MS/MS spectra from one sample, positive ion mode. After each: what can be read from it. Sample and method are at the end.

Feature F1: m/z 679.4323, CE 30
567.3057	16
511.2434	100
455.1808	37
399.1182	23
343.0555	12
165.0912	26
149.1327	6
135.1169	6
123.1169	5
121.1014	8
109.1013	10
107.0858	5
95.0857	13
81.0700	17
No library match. Candidate ion formulas, none certain: C40H59N2O7+ 0.52. Assuming C40H59N2O7+: fragment formulas: 567.3057 C32H43N2O7+, 511.2434 C28H35N2O7+, 455.1808 C24H27N2O7+, 399.1182 C20H19N2O7+, 165.0912 C10H13O2+, 149.1327 C11H17+, 135.1169 C10H15+, 123.1169 C9H15+, 121.1014 C9H13+, 109.1013 C8H13+, 107.0858 C8H11+, 95.0857 C7H11+, 81.0700 C6H9+. The spectrum may be mixed. It comes off at 6.6 min.

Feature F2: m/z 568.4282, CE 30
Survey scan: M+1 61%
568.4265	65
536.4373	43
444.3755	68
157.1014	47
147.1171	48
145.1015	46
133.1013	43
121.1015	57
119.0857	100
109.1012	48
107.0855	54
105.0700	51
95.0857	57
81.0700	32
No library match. Candidate ion formulas, none certain: C36H59NO2P+ 0.19. Small ions: 157.1014 C12H13+, 147.1171 C11H15+, 145.1015 C11H13+, 133.1013 C10H13+, 121.1015 C9H13+, 119.0857 C9H11+, 109.1012 C8H13+, 107.0855 C8H11+, 105.0700 C8H9+, 95.0857 C7H11+, 81.0700 C6H9+. It comes off at 6.5 min.

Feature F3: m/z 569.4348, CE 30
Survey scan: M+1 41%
569.4358	100	precursor
388.3125	22	C29H40+•
165.1275	76	C11H17O+
147.1171	22	C11H15+
145.1014	23	C11H13+
133.1013	20	C10H13+
121.1013	32	C9H13+
119.0856	40	C9H11+
109.1013	23	C8H13+
107.0856	26	C8H11+
105.0701	21	C8H9+
95.0857	36	C7H11+
93.0700	24	C7H9+
81.0700	20	C6H9+
Tentatively Zeaxanthin, CC(C=CC=C(C)C=CC1=C(C)CC(O)CC1(C)C)=CC=CC=C(C)C=CC=C(C)C=CC1=C(C)CC(O)CC1(C)C or a related isomer (C40H56O2, [M+H]+). Likely class: Prenol lipids. (p = 0.64). It comes off at 6.5 min.
Chance of each structure for C40H56O2 [M+H]+: Zeaxanthin, CC(C=CC=C(C)C=CC1=C(C)CC(O)CC1(C)C)=CC=CC=C(C)C=CC=C(C)C=CC1=C(C)CC(O)CC1(C)C 0.30 | something else 0.70

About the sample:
Species: Arabidopsis thaliana
Acquired on: Thermo Q Exactive HF hybrid Orbitrap
Material: plant tissue
Method: lipidomics, CSH C18, positive mode
Dataset: Arabidopsis Nit1 knockout metabolomics
